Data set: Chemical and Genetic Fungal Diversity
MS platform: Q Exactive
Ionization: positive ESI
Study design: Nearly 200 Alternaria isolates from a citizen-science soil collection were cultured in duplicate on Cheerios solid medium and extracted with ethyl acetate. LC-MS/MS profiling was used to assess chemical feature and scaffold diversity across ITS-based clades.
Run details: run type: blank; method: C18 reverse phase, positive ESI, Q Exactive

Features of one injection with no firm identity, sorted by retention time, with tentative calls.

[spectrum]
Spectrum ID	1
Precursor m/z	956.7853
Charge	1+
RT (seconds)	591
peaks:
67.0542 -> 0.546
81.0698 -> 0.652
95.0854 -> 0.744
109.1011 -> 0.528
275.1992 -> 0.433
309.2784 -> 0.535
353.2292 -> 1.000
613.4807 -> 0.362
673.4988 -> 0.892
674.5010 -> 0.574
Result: Low-mass fragments fit 109.1011 C8H13+, 95.0854 C7H11+, 81.0698 C6H9+, 67.0542 C5H7+. Formula: undetermined. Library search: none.

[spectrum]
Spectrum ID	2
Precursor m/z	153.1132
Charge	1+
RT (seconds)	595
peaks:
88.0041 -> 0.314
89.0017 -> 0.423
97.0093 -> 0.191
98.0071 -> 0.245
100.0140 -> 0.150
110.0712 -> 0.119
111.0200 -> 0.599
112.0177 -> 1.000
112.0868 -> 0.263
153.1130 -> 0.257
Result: The ion is C7H13N4+. This scan alone may not settle the call. Some main peaks are unassigned, so the spectrum may be mixed.

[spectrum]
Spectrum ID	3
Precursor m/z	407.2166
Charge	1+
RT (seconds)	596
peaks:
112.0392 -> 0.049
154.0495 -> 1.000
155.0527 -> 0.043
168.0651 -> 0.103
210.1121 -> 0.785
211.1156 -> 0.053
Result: Candidate ion formulas, none certain: C21H31N2O6+ (score 0.64, explains 85%). If C21H31N2O6+: fragment formulas: 210.1121 C11H16NO3+, 168.0651 C8H10NO3+, 154.0495 C7H8NO3+, 112.0392 C5H6NO2+. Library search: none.

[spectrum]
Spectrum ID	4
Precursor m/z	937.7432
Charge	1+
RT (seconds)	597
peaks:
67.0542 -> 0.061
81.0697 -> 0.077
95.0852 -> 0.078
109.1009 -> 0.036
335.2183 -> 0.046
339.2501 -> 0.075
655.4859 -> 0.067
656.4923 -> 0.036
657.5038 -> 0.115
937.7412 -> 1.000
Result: Tentative composition C57H102NaO8+.
Peak assignments: 67.0542 C5H7+; 81.0697 C6H9+; 95.0852 C7H11+; 109.1009 C8H13+; 335.2183 C18H32NaO4+; 339.2501 C18H36NaO4+; 657.5038 C39H70NaO6+; 937.7412 C57H102NaO8+ (precursor)

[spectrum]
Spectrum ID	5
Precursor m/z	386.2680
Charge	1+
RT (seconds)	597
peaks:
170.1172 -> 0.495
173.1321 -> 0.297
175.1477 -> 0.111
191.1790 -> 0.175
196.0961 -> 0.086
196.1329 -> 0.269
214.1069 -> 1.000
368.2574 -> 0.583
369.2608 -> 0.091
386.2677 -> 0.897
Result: Likely formula C24H35NO3 ([M+H]+, ion C24H36NO3+).
Peak assignments: 170.1172 C9H16NO2+; 173.1321 C13H17+; 175.1477 C13H19+; 191.1790 C14H23+; 196.0961 C10H14NO3+; 196.1329 C11H18NO2+; 368.2574 C24H34NO2+ loss of H2O; 386.2677 C24H36NO3+ (precursor)

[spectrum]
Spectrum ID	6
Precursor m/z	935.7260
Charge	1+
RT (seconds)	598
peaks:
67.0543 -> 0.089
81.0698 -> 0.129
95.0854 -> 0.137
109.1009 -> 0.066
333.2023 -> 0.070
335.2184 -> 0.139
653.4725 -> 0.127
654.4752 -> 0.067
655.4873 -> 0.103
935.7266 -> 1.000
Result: Likely formula C57H100O8 ([M+Na]+, ion C57H100NaO8+). This scan alone may not settle the call.
Peak assignments: 67.0543 C5H7+; 81.0698 C6H9+; 95.0854 C7H11+; 109.1009 C8H13+; 333.2023 C18H30NaO4+; 335.2184 C18H32NaO4+; 653.4725 C39H66NaO6+; 655.4873 C39H68NaO6+; 935.7266 C57H100NaO8+ (precursor)

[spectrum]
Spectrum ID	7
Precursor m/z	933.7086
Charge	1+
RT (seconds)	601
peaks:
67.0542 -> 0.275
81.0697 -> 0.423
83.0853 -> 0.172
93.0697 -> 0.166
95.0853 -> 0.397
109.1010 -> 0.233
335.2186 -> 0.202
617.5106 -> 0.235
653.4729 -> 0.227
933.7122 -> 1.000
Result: Tentative composition C57H96NaO8+.

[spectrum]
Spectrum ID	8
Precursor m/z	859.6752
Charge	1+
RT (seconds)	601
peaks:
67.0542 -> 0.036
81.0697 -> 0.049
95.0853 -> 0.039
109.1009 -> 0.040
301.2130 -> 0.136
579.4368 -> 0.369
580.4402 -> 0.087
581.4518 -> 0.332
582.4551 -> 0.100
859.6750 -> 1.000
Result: Tentative composition C54H92NaO6+.
Peak assignments: 67.0542 C5H7+; 81.0697 C6H9+; 95.0853 C7H11+; 109.1009 C8H13+; 301.2130 C18H30NaO2+; 579.4368 C36H60NaO4+; 581.4518 C36H62NaO4+; 859.6750 C54H92NaO6+ (precursor)

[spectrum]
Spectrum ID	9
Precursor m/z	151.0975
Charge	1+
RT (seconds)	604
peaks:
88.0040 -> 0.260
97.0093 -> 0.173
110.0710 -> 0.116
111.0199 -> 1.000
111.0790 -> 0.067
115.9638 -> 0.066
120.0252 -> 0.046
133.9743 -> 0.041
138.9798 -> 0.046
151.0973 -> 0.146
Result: Tentative composition C7H11N4+. Some main peaks are unassigned, so the spectrum may be mixed.

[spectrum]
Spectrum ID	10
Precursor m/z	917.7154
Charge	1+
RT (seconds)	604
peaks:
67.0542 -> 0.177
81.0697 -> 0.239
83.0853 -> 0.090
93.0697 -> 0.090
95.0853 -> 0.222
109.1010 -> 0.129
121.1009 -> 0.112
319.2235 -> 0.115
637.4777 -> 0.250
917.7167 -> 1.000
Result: Likely formula C57H98O7 ([M+Na]+, ion C57H98NaO7+).
Peak assignments: 67.0542 C5H7+; 81.0697 C6H9+; 83.0853 C6H11+; 93.0697 C7H9+; 95.0853 C7H11+; 109.1010 C8H13+; 121.1009 C9H13+; 319.2235 C18H32NaO3+; 637.4777 C39H66NaO5+; 917.7167 C57H98NaO7+ (precursor)

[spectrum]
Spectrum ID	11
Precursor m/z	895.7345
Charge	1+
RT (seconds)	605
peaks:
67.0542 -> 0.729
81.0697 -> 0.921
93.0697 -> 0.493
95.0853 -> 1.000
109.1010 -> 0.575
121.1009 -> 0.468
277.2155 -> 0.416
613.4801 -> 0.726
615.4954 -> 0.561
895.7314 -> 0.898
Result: Tentative composition C55H100NaO7+.
Peak assignments: 67.0542 C5H7+; 81.0697 C6H9+; 93.0697 C7H9+; 95.0853 C7H11+; 109.1010 C8H13+; 121.1009 C9H13+; 277.2155 C18H29O2+; 895.7314 C55H100NaO7+ (precursor)

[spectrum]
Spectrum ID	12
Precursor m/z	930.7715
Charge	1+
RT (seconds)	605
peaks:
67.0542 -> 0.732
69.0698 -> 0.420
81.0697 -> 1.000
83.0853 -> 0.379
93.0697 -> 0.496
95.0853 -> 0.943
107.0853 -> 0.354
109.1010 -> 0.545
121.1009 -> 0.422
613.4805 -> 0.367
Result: Likely formula C57H100O8 ([M+NH4]+, ion C57H104NO8+).
Peak assignments: 67.0542 C5H7+; 69.0698 C5H9+; 81.0697 C6H9+; 83.0853 C6H11+; 93.0697 C7H9+; 95.0853 C7H11+; 107.0853 C8H11+; 109.1010 C8H13+; 121.1009 C9H13+; 613.4805 C39H65O5+

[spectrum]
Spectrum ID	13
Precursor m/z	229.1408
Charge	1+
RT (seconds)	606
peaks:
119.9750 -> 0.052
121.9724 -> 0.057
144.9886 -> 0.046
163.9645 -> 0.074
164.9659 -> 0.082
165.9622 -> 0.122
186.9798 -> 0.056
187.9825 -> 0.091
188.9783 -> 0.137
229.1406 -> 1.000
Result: Tentative composition C10H22NaO4+. Another ion of the same compound would help confirm this.

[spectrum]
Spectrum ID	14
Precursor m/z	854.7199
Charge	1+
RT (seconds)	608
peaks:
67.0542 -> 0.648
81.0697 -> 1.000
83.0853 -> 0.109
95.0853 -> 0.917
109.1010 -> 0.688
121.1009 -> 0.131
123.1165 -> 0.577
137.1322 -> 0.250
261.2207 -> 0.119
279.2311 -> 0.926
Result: Likely formula C54H92O6 ([M+NH4]+, ion C54H96NO6+). This scan alone may not settle the call.
Peak assignments: 67.0542 C5H7+; 81.0697 C6H9+; 83.0853 C6H11+; 95.0853 C7H11+; 109.1010 C8H13+; 121.1009 C9H13+; 123.1165 C9H15+; 137.1322 C10H17+; 261.2207 C18H29O+; 279.2311 C18H31O2+

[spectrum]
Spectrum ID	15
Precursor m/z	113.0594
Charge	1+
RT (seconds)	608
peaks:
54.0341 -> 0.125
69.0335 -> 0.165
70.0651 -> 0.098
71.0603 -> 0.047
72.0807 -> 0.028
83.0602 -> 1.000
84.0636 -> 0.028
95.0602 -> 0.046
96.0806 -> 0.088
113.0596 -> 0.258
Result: Tentative composition C6H9O2+. Possibly formed in the source. Some main peaks are unassigned, so the spectrum may be mixed.

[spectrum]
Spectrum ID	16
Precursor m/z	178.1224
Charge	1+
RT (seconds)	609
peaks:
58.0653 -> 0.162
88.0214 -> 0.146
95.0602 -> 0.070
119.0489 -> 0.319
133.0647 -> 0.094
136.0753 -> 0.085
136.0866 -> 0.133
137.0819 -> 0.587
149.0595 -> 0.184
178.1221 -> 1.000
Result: Tentative composition C11H16NO+.

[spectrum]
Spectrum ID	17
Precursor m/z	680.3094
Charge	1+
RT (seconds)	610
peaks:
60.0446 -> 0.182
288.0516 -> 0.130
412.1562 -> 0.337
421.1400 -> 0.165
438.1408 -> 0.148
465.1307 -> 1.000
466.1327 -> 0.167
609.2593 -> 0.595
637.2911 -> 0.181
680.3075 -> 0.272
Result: Low-mass fragments fit 60.0446 C2H6NO+. Formula: undetermined. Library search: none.

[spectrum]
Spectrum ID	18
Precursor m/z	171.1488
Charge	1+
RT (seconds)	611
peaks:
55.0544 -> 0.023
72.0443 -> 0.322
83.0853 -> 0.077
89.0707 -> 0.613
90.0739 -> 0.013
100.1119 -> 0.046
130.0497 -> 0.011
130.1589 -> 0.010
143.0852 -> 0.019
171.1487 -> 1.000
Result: Likely formula C9H18N2O ([M+H]+, ion C9H19N2O+).
Possible structures for C9H18N2O [M+H]+ (probability): 3-Cyclohexyl-1,1-dimethylurea, CN(C)C(=O)NC1CCCCC1 (28%); something else (72%)
Peak assignments: 72.0443 C3H6NO+ loss of C6H13N; 83.0853 C6H11+ loss of C3H8N2O; 89.0707 C3H9N2O+ loss of C6H10; 100.1119 C6H14N+ loss of C3H5NO; 171.1487 C9H19N2O+ (precursor)

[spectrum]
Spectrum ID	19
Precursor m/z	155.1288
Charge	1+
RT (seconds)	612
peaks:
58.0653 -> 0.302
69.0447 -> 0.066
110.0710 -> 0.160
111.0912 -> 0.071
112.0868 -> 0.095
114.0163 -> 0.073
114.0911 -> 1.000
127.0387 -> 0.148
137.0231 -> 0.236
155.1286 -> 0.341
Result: Likely formula C7H14N4 ([M+H]+, ion C7H15N4+).

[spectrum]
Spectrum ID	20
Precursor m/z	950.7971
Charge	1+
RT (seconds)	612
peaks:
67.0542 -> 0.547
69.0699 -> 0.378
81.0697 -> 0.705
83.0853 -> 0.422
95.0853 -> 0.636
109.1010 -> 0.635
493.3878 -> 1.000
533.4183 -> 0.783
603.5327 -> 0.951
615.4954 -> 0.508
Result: Tentative composition C57H108NO9+.
Peak assignments: 67.0542 C5H7+; 69.0699 C5H9+; 81.0697 C6H9+; 83.0853 C6H11+; 95.0853 C7H11+; 109.1010 C8H13+; 493.3878 C30H53O5+; 533.4183 C33H57O5+; 603.5327 C39H71O4+

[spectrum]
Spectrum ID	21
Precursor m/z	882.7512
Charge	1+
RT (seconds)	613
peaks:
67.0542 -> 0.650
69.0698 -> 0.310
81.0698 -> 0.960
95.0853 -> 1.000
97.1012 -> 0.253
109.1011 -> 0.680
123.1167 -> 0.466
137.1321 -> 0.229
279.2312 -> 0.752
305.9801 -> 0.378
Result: Tentative composition C56H100NO6+.
Peak assignments: 67.0542 C5H7+; 69.0698 C5H9+; 81.0698 C6H9+; 95.0853 C7H11+; 97.1012 C7H13+; 109.1011 C8H13+; 123.1167 C9H15+; 137.1321 C10H17+; 279.2312 C18H31O2+

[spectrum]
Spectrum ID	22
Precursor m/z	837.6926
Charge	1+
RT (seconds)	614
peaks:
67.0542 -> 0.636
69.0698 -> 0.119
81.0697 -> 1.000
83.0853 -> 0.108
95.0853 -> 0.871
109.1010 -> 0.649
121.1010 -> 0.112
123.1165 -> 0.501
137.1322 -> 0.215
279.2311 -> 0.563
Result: Tentative composition C54H93O6+. Another ion of the same compound would help confirm this.
Peak assignments: 67.0542 C5H7+; 69.0698 C5H9+; 81.0697 C6H9+; 83.0853 C6H11+; 95.0853 C7H11+; 109.1010 C8H13+; 121.1010 C9H13+; 123.1165 C9H15+; 137.1322 C10H17+; 279.2311 C18H31O2+

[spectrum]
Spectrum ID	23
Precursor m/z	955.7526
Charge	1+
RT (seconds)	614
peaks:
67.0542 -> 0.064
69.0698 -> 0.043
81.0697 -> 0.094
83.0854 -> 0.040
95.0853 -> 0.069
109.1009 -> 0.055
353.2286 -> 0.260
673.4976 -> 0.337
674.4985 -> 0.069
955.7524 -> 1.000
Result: Tentative composition C57H104NaO9+.
Peak assignments: 67.0542 C5H7+; 69.0698 C5H9+; 81.0697 C6H9+; 83.0854 C6H11+; 95.0853 C7H11+; 109.1009 C8H13+; 353.2286 C18H34NaO5+; 673.4976 C39H70NaO7+; 955.7524 C57H104NaO9+ (precursor)

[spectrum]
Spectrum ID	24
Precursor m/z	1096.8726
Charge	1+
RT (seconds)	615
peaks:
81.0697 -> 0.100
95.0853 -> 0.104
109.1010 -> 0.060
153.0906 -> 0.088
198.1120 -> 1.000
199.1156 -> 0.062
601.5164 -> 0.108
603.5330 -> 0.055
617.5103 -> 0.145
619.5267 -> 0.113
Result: Low-mass fragments fit 109.1010 C8H13+, 95.0853 C7H11+, 81.0697 C6H9+. Formula: undetermined. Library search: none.

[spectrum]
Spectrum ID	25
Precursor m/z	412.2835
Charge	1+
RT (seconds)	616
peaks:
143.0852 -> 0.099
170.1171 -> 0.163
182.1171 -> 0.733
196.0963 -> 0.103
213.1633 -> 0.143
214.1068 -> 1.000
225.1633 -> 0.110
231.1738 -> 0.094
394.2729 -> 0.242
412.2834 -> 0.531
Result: The ion is C26H38NO3+.
Peak assignments: 143.0852 C11H11+; 170.1171 C9H16NO2+; 182.1171 C10H16NO2+; 196.0963 C10H14NO3+; 213.1633 C16H21+; 225.1633 C17H21+; 231.1738 C16H23O+; 394.2729 C26H36NO2+ loss of H2O; 412.2834 C26H38NO3+ (precursor)

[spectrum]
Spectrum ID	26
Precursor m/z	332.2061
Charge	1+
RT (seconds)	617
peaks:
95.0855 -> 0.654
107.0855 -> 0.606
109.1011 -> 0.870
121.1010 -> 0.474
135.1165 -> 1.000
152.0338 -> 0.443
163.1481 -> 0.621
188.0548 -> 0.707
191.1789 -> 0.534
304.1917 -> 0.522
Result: Tentative composition C16H30NO6+. This scan alone may not settle the call.
Peak assignments: 95.0855 C7H11+; 107.0855 C8H11+; 109.1011 C8H13+; 121.1010 C9H13+; 135.1165 C10H15+; 152.0338 C7H6NO3+; 163.1481 C12H19+; 188.0548 C7H10NO5+; 191.1789 C14H23+

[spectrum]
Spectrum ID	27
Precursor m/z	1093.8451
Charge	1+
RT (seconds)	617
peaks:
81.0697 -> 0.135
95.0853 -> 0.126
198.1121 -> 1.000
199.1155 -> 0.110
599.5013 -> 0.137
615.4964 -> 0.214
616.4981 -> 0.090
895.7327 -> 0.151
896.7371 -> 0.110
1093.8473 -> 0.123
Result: Low-mass fragments fit 95.0853 C7H11+, 81.0697 C6H9+. Formula: undetermined. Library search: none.

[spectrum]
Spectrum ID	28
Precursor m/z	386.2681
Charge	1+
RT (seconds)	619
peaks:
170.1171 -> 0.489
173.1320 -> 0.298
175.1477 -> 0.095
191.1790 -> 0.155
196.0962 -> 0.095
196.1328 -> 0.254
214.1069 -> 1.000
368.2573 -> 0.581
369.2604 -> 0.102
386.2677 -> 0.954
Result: Likely formula C24H35NO3 ([M+H]+, ion C24H36NO3+).
Peak assignments: 170.1171 C9H16NO2+; 173.1320 C13H17+; 175.1477 C13H19+; 191.1790 C14H23+; 196.0962 C10H14NO3+; 196.1328 C11H18NO2+; 368.2573 C24H34NO2+ loss of H2O; 386.2677 C24H36NO3+ (precursor)

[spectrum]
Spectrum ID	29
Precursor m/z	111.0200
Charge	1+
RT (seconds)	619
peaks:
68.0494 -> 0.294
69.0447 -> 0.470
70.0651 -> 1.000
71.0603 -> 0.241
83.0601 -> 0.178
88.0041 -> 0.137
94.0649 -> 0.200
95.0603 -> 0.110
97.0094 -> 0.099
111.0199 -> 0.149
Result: Formula: undetermined. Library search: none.

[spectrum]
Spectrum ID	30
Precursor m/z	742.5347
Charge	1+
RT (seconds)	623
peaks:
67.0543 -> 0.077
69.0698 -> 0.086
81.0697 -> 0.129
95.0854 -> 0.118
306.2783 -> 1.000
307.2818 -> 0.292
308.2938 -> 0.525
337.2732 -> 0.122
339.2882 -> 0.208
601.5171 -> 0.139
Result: [M+H]+ of C41H76NO8P; a weak lead is LNAPE 18:1/N-18:2, CCCCCC=CCC=CCCCCCCCC(=O)NCCOP(=O)(O)OCC(O)COC(=O)CCCCCCCC=CCCCCCCCC or something close to it.
Possible structures for C41H76NO8P [M+H]+ (probability): LNAPE 18:1/N-18:2, CCCCCC=CCC=CCCCCCCCC(=O)NCCOP(=O)(O)OCC(O)COC(=O)CCCCCCCC=CCCCCCCCC (56%); something else (44%)
Peak assignments: 67.0543 C5H7+; 69.0698 C5H9+; 81.0697 C6H9+; 95.0854 C7H11+; 306.2783 C20H36NO+; 308.2938 C20H38NO+; 337.2732 C21H37O3+; 339.2882 C21H39O3+; 601.5171 C39H69O4+

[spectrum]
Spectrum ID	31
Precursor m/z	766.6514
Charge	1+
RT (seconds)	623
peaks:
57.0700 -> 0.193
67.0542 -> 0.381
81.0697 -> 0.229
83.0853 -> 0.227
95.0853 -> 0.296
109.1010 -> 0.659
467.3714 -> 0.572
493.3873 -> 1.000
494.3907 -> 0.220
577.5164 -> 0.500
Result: Tentative composition C46H88NO7+.
Peak assignments: 57.0700 C4H9+; 67.0542 C5H7+; 81.0697 C6H9+; 83.0853 C6H11+; 95.0853 C7H11+; 109.1010 C8H13+; 467.3714 C28H51O5+; 493.3873 C30H53O5+; 577.5164 C37H69O4+

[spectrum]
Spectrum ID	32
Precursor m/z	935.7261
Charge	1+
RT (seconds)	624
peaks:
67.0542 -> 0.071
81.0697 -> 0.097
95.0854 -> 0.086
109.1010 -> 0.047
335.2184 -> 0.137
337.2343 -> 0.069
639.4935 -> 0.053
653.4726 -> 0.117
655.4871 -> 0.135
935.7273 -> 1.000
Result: Tentative composition C57H100NaO8+.
Peak assignments: 67.0542 C5H7+; 81.0697 C6H9+; 95.0854 C7H11+; 109.1010 C8H13+; 335.2184 C18H32NaO4+; 337.2343 C18H34NaO4+; 639.4935 C39H68NaO5+; 653.4726 C39H66NaO6+; 655.4871 C39H68NaO6+; 935.7273 C57H100NaO8+ (precursor)

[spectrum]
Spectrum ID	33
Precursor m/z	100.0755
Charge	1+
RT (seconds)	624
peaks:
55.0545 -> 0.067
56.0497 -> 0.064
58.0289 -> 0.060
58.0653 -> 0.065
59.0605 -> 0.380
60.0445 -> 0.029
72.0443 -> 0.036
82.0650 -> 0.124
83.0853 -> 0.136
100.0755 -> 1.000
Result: The ion is C5H10NO+.

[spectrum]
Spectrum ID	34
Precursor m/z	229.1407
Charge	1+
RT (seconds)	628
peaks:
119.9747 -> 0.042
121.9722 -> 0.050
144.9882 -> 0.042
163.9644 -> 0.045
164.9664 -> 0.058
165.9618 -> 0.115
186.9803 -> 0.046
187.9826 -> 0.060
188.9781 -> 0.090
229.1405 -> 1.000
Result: Tentative composition C10H22NaO4+. Another ion of the same compound would help confirm this.
